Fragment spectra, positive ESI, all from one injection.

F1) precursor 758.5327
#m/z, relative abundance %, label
86.0962, 4, C5H12N+
95.0857, 2, 
184.0733, 100, C5H15NO4P+
213.2063, 1, 
578.3223, 2, 
617.4828, 3, 
758.5349, 4, C41H77NO9P+ (precursor)
Call: Best ion formula, uncertain: C41H77NO9P+. Confidence 0.68. The spectrum may be mixed. Elutes at 315 s. Energy setting: 30.

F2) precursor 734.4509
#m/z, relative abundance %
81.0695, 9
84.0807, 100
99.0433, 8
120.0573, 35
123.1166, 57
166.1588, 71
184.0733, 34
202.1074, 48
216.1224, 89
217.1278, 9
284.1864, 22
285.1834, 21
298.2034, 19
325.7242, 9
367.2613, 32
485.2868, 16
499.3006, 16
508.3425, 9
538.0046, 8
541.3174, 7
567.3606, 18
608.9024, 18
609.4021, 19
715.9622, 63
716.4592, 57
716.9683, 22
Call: Low-mass fragments fit 166.1588 C11H20N+, 123.1166 C9H15+, 84.0807 C5H10N+, 81.0695 C6H9+. Possible markers: 84.0807 (lysine or pipecolate immonium). Formula: undetermined. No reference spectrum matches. The spectrum may be mixed. Elutes at 337 s. Energy setting: 30.

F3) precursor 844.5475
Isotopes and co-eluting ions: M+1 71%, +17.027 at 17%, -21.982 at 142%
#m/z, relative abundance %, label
104.1063, 1, 
124.9994, 2, 
146.9827, 1, 
184.0731, 100, 
185.0755, 3, 
661.4758, 8, C34H71NaO8P+
785.4676, 2, 
844.5511, 2, C46H80NNaO9P+ (precursor)
Call: Best ion formula, uncertain: C46H80NNaO9P+. This ion alone may not settle the call. Confidence 0.85. Elutes at 325 s. Energy setting: 30.

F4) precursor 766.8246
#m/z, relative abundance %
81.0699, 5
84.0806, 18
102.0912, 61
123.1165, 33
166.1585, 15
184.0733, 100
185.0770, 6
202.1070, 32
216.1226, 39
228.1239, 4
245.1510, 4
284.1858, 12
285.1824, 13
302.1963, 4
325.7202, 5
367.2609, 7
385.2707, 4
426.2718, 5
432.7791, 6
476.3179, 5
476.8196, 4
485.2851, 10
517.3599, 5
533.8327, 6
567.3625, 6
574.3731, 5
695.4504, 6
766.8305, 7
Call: Low-mass fragments fit 166.1585 C11H20N+, 123.1165 C9H15+, 102.0912 C5H12NO+, 84.0806 C5H10N+, 81.0699 C6H9+. Possible markers: 84.0806 (lysine or pipecolate immonium). Formula: undetermined. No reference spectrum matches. The spectrum may be mixed. Elutes at 306 s. Energy setting: 30.

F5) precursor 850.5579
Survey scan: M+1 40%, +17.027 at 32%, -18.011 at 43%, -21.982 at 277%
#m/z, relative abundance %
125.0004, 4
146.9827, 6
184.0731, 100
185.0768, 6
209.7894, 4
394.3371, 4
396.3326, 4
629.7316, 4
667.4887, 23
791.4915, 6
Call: Best ion formula, uncertain: C45H82NNaO10P+. This ion alone may not settle the call. Confidence 0.68. Elutes at 377 s. Energy setting: 30.

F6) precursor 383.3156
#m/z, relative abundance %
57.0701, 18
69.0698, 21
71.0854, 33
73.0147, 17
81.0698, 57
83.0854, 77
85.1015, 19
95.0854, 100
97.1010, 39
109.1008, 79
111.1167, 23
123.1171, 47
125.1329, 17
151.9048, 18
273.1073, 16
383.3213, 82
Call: Candidate ion formulas, none certain: C23H43O4+ (81% of fragment height). Under C23H43O4+: fragment formulas: 125.1329 C9H17+, 123.1171 C9H15+, 111.1167 C8H15+, 109.1008 C8H13+, 97.1010 C7H13+, 95.0854 C7H11+, 85.1015 C6H13+, 83.0854 C6H11+, 81.0698 C6H9+, 71.0854 C5H11+, 69.0698 C5H9+, 57.0701 C4H9+. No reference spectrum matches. The spectrum may be mixed. Elutes at 394 s. Energy setting: 30.

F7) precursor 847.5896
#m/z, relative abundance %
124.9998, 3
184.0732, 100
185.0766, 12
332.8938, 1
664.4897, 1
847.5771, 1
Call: Best ion formula, uncertain: C45H85NO11P+. What was isolated is the M+1 isotope of that ion. Confidence 0.70. The spectrum may be mixed. Elutes at 340 s. Energy setting: 30.

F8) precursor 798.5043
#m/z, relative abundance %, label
86.0965, 4, C5H12N+
104.1071, 2, 
124.9998, 1, 
146.9819, 4, 
184.0732, 100, 
185.0767, 1, 
593.4515, 1, 
615.4367, 7, 
739.4262, 2, 
Call: Best ion formula, uncertain: C41H78KNO9P+. The spectrum may be mixed. Elutes at 392 s. Energy setting: 30.

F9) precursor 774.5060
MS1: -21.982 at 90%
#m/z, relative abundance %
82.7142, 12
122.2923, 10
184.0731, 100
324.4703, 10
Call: Composition C42H74NNaO8P+; not identified further. Likely class: Glycerophospholipids. This scan alone may not settle the call. Confidence 0.93. Elutes at 397 s. Energy setting: 30.

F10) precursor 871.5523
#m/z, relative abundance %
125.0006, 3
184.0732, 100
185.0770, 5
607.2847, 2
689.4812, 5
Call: Best ion formula, uncertain: C46H81NO12P+. What was isolated is the M+1 isotope of that ion. Confidence 0.72. Elutes at 340 s. Energy setting: 30.

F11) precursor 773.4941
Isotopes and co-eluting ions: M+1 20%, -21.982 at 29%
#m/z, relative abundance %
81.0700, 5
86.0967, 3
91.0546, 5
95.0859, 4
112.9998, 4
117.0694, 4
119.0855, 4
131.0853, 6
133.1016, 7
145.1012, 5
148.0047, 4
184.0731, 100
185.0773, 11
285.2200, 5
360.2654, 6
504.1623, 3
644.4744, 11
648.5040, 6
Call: Best ion formula, uncertain: C44H71NO8P+. What was isolated is the M+1 isotope of that ion. Confidence 0.83. Elutes at 360 s. Energy setting: 30.

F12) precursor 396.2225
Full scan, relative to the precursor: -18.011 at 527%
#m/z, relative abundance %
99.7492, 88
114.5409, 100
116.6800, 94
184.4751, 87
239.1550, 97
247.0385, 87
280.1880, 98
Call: Best ion formula, uncertain: C17H34NO9+. This ion alone may not settle the call. Much of the strong signal is not assigned to this ion. Elutes at 396 s. Energy setting: 30.

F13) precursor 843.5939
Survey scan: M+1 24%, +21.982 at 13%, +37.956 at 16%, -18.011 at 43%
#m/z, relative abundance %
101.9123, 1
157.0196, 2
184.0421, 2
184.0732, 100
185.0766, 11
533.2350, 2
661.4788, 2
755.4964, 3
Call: A weak lead: PC 38:4;O2, C46H84NO10P, [M+H]+. What was isolated is the M+1 isotope of that ion. Confidence 0.60. Elutes at 385 s. Energy setting: 30.

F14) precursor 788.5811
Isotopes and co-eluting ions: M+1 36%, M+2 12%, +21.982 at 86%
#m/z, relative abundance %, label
86.0964, 4, 
124.9997, 2, 
184.0733, 100, C5H15NO4P+
185.0769, 2, 
186.0784, 1, 
350.8415, 1, 
551.2719, 2, 
629.5267, 2, 
770.5594, 1, 
Call: Best ion formula, uncertain: C43H83NO9P+. Elutes at 359 s. Energy setting: 30.

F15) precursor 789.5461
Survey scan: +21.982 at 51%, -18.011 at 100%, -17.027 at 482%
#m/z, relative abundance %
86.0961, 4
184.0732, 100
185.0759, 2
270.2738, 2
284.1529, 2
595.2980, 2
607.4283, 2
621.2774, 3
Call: Likely the lipid PS 36:2 (C42H78NO10P, [M+H]+). What was isolated is the M+1 isotope of that ion. Confidence 0.80. Elutes at 334 s. Energy setting: 30.

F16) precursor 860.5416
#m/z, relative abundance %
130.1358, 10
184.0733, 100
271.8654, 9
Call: Composition C46H80NNaO10P+; not identified further. This ion alone may not settle the call. Confidence 0.96. Elutes at 397 s. Energy setting: 30.

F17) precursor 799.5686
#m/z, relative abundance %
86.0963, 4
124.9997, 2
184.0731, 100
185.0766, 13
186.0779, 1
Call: [M+H]+ of PC 36:4;O, C44H80NO9P. What was isolated is the M+1 isotope of that ion. Confidence 0.91. The spectrum may be mixed. Elutes at 329 s. Energy setting: 30.

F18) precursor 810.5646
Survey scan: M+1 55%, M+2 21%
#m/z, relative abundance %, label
86.0964, 5, C5H12N+
109.0552, 2, 
125.0000, 3, 
184.0733, 100, C5H15NO4P+
185.0772, 6, 
Call: Best ion formula, uncertain: C45H81NO9P+. Elutes at 327 s. Energy setting: 30.

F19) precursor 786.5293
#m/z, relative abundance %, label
86.0962, 3, 
104.1070, 1, 
124.9998, 2, 
184.0732, 100, C5H15NO4P+
185.0765, 4, 
768.5531, 2, 
Call: Best ion formula, uncertain: C42H77NO10P+. Confidence 0.79. The spectrum may be mixed. Elutes at 340 s. Energy setting: 30.

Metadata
Organism or sample type: Caenorhabditis elegans
MS platform: Thermo Orbitrap ID-X Tribrid
Genotype: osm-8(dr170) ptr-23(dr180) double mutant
Medium: NGM plates with OP50, 51 mM NaCl
Method: positive mode lipidomics, C18
Material: whole worms (day 1 adults)
Time: day 1 adult
Sample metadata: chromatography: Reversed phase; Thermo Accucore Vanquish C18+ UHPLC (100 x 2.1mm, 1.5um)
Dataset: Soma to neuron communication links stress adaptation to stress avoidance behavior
